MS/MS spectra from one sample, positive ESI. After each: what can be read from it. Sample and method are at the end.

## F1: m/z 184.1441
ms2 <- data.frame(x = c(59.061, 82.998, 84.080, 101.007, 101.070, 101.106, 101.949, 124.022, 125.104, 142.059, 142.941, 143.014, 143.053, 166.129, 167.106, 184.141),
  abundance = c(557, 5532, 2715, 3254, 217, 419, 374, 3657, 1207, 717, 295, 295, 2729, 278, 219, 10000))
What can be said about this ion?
Fragments with one fitting formula: 84.080 C5H10N+, 59.061 C2H7N2+. Observed at 0.2 min.

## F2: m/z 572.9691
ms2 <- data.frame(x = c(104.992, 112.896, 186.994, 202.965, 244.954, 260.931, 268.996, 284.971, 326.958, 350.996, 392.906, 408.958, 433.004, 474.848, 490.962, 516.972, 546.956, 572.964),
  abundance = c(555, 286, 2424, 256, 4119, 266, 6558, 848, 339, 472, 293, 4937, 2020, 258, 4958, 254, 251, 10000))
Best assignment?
Probably not a sample metabolite as such: salt cluster ion, C12H18O12ClNa8+. Observed at 0.4 min.

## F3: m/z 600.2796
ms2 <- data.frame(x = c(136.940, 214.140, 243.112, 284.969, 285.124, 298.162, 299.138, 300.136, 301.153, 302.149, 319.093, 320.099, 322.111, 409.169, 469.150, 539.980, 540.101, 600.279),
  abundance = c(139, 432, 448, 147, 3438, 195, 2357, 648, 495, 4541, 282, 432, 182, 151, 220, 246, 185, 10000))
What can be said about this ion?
Best ion formula, uncertain: C33H38N5O6+. Observed at 0.4 min.
Assigned peaks: 243.112 = C14H15N2O2+; 285.124 = C16H17N2O3+; 299.138 = C17H19N2O3+; 302.149 = C16H20N3O3+; 319.093 = C15H15N2O6+; 320.099 = C13H14N5O5+; 469.150 = C26H21N4O5+; 600.279 = C33H38N5O6+ precursor

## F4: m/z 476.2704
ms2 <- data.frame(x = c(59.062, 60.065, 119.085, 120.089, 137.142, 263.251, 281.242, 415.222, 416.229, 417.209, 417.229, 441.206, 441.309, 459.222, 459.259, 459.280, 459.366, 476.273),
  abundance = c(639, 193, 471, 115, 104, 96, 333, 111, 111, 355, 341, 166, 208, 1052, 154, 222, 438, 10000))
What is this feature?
Fragments with one fitting formula: 119.085 C9H11+. Observed at 0.7 min.

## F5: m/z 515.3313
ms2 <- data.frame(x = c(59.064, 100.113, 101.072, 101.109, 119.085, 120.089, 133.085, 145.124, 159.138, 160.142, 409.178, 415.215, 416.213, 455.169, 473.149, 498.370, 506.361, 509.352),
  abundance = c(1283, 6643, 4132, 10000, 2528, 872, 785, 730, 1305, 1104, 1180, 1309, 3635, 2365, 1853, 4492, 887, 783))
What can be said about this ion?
Fragments with one fitting formula: 119.085 C9H11+, 101.072 C4H9N2O+, 100.113 C6H14N+. Observed at 0.7 min.

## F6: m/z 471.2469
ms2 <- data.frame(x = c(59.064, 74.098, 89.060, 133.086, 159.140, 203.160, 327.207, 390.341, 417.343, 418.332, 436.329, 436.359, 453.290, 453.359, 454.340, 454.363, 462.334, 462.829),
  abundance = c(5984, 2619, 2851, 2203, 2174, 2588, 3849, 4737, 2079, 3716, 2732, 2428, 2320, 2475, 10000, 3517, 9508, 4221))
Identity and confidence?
Fragments with one fitting formula: 133.086 C6H13O3+, 89.060 C4H9O2+. Observed at 0.9 min.

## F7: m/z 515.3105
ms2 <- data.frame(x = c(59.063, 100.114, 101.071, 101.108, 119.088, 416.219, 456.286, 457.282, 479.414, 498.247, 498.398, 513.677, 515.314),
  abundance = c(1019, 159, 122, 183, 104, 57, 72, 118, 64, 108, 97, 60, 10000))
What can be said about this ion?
Fragments with one fitting formula: 101.108 C5H13N2+, 101.071 C4H9N2O+. Observed at 1.1 min.

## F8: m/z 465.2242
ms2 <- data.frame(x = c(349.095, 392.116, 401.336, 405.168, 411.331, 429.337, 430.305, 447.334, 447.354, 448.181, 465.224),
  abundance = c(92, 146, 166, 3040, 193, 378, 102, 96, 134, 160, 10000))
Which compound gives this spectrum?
Likely formula C26H34O6 ([M+Na]+, ion C26H34NaO6+). This ion alone may not settle the call. Observed at 1.2 min.
Assigned peaks: 405.168 = C23H26NaO5+ (loss of C3H8O); 465.224 = C26H34NaO6+ precursor

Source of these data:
Sample origin: Homo sapiens
Sample: clinical group: fatty liver disease (NAFLD); time: 1 month; treatment: subcutaneous leptin; method: positive mode QTOF; material: serum
Study: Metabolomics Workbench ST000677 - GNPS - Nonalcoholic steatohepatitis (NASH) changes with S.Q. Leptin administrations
